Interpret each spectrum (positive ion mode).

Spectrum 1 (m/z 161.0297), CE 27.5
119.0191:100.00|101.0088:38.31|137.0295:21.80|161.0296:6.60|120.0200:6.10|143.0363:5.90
Reads as magnesium adduct ion (MgC4H9O5+). Estimated probability 0.83.

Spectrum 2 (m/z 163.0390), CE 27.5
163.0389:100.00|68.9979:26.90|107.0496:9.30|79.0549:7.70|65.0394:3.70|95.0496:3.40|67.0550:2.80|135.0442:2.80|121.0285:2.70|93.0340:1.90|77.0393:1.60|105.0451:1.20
C9H7O3+; most likely C9H6O3 as [M+H]+. No structure assigned. Estimated probability 0.73.
Peak assignments: 65.0394: C5H5+ (loss of C4H2O3); 68.9979: C3HO2+ (loss of C6H6O); 77.0393: C6H5+ (loss of C3H2O3); 79.0549: C6H7+ (loss of C3O3); 93.0340: C6H5O+ (loss of C3H2O2); 107.0496: C7H7O+ (loss of C2O2); 121.0285: C7H5O2+ (loss of C2H2O); 135.0442: C8H7O2+ (loss of CO); 163.0389: C9H7O3+ precursor

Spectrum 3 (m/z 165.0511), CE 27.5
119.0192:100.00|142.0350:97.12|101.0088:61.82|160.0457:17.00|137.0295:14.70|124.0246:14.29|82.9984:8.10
Reads as magnesium adduct ion (MgC6H9N2O2+). Estimated probability 0.94.

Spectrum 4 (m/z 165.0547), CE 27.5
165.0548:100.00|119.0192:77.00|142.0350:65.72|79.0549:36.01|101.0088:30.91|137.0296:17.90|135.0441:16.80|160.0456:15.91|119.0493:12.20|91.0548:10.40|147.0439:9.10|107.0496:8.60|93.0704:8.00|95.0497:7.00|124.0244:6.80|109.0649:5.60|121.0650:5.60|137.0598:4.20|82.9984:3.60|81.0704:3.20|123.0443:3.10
Tentative composition C9H9O3+. The call may need more than this one scan. Some main peaks are unassigned, so the spectrum may be mixed.

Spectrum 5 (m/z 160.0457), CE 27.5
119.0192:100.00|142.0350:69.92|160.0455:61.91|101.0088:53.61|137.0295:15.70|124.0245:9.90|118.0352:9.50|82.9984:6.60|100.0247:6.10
Reads as magnesium adduct ion (MgC4H10NO4+). Estimated probability 0.59.

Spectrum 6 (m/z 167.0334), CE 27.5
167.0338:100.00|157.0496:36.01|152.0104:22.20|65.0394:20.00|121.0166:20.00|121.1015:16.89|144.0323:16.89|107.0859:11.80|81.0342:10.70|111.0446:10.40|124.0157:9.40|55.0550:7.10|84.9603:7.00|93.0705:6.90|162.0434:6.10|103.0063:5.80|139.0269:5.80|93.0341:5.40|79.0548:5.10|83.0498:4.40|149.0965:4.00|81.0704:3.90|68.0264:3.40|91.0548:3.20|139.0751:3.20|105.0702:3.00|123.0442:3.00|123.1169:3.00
Tentative composition C8H7O4+. The call may need more than this one scan.

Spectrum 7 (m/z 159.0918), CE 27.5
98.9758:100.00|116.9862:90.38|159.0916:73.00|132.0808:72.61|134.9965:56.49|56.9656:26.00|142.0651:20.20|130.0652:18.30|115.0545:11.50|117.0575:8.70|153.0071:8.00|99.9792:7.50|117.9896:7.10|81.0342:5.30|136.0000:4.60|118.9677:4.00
Tentative composition C10H11N2+. Some main peaks are unassigned, so the spectrum may be mixed.

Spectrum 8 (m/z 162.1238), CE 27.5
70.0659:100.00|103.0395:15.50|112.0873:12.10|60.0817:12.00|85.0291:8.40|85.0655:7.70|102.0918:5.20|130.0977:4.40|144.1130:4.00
C6H16N3O2+; most likely C6H15N3O2 as [M+H]+. No structure assigned. Estimated probability 0.89.
Peak assignments: 60.0817: C3H10N+; 70.0659: C4H8N+ (loss of C2H8N2O2); 85.0291: C4H5O2+ (loss of C2H11N3); 85.0655: C5H9O+ (loss of CH7N3O); 102.0918: C5H12NO+ (loss of CH4N2O); 112.0873: C5H10N3+ (loss of CH6O2); 130.0977: C5H12N3O+ (loss of CH4O); 144.1130: C6H14N3O+ (loss of H2O)

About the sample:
Species named by the depositors: Ardisia japonica
MS platform: Q Exactive
Study: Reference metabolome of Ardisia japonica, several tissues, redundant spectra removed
